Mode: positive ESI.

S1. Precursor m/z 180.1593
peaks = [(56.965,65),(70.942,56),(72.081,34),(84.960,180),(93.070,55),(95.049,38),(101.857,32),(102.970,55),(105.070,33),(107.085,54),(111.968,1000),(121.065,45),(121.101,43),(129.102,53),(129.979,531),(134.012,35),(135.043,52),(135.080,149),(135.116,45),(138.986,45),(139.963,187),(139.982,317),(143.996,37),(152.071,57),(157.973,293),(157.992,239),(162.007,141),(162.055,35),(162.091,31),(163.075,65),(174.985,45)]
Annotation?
Likely inorganic or metal-containing ion. This scan alone may not settle the call. Estimated probability 0.78. RT 41 s.

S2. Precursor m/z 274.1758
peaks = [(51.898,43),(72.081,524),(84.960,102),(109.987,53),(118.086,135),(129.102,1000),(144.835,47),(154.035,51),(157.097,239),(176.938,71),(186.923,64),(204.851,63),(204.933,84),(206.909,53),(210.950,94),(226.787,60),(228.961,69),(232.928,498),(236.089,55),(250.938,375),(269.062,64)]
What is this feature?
Tentative composition C12H24N3O4+. Estimated probability 0.65. RT 42 s.
Candidates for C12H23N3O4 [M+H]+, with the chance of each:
  29% Gly-Val-Val, CC(C)C(NC(=O)C(NC(=O)CN)C(C)C)C(=O)O
  71% none of these
Peaks:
  72.081 = C4H10N+
  109.987 = C4NO3+ loss of C8H24N2O
  118.086 = C5H12NO2+ loss of C7H12N2O2
  129.102 = C6H13N2O+ loss of C6H11NO3
  157.097 = C7H13N2O2+ loss of C5H11NO2

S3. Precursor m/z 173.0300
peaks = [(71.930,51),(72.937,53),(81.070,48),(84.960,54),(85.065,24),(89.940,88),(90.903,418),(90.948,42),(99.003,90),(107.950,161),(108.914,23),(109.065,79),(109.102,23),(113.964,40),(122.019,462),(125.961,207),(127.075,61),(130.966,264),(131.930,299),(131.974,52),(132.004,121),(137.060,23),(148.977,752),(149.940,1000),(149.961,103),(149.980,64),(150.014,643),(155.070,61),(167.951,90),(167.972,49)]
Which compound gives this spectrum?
Likely inorganic or metal-containing ion. Estimated probability 0.80. RT 44 s.

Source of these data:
Sample origin: Homo sapiens
MS platform: Q Exactive
Preparation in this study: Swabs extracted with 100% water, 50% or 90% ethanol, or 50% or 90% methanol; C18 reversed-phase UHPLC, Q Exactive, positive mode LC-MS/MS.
Material: feces
Dose: 50 mg feces
Method: C18 RP-UHPLC Q Exactive positive
Dilution factor: DF100
Project: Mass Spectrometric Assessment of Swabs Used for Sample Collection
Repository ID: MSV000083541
